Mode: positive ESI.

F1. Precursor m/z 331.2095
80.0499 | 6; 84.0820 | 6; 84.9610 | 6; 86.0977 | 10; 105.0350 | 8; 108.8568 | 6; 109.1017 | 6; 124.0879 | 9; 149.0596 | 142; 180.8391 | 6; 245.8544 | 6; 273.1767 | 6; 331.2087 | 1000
Composition C15H32NaO6+; not identified further. Another ion of the same compound would help confirm this. RT = 2.8 min

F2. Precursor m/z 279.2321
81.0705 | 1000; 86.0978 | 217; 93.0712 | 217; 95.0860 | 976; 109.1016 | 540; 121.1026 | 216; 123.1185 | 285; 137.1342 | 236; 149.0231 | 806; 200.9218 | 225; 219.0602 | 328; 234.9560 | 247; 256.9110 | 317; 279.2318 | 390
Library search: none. No confident formula. Small ions: 137.1342 C10H17+, 121.1026 C9H13+, 109.1016 C8H13+, 95.0860 C7H11+, 93.0712 C7H9+, 86.0978 C5H12N+, 81.0705 C6H9+. Possible markers: 86.0978 (leucine or isoleucine immonium). RT = 2.8 min

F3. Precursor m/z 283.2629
81.0713 | 208 C6H9+; 83.0868 | 197 C6H11+; 89.0602 | 510; 95.0870 | 181 C7H11+; 97.0658 | 127 C6H9O+; 97.1018 | 241 C7H13+; 98.9855 | 185; 109.1022 | 120 C8H13+; 121.1021 | 108 C9H13+; 133.0860 | 265; 135.1183 | 140 C10H15+; 149.1344 | 180; 261.0414 | 1000; 262.0479 | 81
Composition C18H35O2+; not identified further. RT = 2.8 min

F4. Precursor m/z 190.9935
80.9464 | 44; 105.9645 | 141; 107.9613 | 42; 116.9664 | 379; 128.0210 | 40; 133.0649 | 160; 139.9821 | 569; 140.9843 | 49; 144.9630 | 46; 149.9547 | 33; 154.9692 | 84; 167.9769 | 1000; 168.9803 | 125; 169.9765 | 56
Reads as inorganic or metal-containing ion. RT = 2.8 min

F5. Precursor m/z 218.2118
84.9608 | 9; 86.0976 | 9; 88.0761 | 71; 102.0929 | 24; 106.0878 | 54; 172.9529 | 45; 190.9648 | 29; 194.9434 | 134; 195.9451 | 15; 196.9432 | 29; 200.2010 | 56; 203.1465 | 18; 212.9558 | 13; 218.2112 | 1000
Composition C12H28NO2+; not identified further. RT = 2.8 min

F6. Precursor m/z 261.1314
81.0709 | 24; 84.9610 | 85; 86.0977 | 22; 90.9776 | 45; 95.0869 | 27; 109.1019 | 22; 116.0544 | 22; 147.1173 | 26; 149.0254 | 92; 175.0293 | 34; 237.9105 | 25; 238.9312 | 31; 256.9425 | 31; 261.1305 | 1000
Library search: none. No confident formula. Small ions: 147.1173 C11H15+, 109.1019 C8H13+, 95.0869 C7H11+, 86.0977 C5H12N+, 81.0709 C6H9+. Possible markers: 86.0977 (leucine or isoleucine immonium). RT = 2.8 min

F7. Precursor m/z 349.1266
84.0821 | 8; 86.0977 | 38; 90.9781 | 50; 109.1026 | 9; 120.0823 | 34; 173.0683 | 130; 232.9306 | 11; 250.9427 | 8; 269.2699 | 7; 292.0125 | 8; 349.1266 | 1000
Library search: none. No confident formula. Small ions: 120.0823 C8H10N+, 109.1026 C8H13+, 86.0977 C5H12N+, 84.0821 C5H10N+. Possible markers: 120.0823 (phenylalanine immonium), 86.0977 (leucine or isoleucine immonium). RT = 2.9 min

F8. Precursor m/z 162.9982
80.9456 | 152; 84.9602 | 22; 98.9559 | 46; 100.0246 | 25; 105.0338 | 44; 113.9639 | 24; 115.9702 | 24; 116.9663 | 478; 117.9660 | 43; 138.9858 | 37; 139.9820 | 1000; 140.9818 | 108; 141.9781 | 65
Reads as inorganic or metal-containing ion. RT = 2.9 min

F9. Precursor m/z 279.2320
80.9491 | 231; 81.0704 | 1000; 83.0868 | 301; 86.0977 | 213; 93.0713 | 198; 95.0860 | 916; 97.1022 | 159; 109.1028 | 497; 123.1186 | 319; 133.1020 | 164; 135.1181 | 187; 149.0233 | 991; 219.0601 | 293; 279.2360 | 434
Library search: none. No confident formula. Small ions: 135.1181 C10H15+, 133.1020 C10H13+, 97.1022 C7H13+, 95.0860 C7H11+, 93.0713 C7H9+, 86.0977 C5H12N+, 83.0868 C6H11+, 81.0704 C6H9+. Possible markers: 86.0977 (leucine or isoleucine immonium). RT = 2.9 min

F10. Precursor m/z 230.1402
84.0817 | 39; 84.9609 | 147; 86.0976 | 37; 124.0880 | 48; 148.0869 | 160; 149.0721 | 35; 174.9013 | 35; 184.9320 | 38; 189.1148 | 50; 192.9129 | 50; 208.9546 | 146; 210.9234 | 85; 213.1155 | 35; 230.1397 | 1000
Best ion formula, uncertain: C12H16N5+. This spectrum alone may not be enough to confirm it. RT = 2.9 min

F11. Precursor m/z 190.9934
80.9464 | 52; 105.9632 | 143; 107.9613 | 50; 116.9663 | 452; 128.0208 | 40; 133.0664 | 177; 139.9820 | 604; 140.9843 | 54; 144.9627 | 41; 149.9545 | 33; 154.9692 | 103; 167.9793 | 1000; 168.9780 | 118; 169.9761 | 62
Reads as inorganic or metal-containing ion. RT = 2.9 min

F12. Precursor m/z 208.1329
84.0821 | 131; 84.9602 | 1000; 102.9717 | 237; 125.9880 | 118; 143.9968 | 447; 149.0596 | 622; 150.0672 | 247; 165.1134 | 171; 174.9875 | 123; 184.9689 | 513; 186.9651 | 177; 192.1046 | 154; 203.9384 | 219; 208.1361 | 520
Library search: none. No confident formula. Precursor loses C3H9N to 149.0596. Small ions: 84.0821 C5H10N+. RT = 2.9 min

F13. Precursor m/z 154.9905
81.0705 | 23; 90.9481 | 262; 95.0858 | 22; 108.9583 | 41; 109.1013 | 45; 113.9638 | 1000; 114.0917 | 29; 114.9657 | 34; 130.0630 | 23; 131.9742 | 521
Probably not a sample metabolite as such: iron adduct ion, FeC4H7N2O+. RT = 2.9 min

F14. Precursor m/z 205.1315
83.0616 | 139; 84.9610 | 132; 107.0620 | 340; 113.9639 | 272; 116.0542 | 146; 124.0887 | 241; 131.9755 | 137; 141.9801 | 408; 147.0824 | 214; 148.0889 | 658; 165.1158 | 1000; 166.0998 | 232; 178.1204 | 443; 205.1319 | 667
Best ion formula, uncertain: C10H18N2NaO+. Another ion of the same compound would help confirm this. RT = 2.9 min

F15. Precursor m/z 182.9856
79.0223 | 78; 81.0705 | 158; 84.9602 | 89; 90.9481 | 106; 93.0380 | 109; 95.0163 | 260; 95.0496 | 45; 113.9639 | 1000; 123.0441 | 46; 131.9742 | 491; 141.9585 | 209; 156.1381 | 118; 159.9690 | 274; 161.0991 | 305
Reads as inorganic or metal-containing ion. RT = 2.9 min

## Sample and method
MS platform: Q Exactive
Run details: run type: blank
Title: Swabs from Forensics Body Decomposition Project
